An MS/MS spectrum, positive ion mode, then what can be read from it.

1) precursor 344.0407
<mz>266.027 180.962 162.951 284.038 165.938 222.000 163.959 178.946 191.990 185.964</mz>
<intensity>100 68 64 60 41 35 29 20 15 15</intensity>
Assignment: Reads as inorganic or metal-containing ion. Confidence 0.65. tR 0.7 min.

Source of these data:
Source: Astrotrichilia valiandra
Mass spectrometer: Q Exactive
Extract: ethyl acetate (100%)
Method: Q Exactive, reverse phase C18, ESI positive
Material: leaves
Project: sdiv ecometabolomics toydataset
Keywords: ecometabolomics
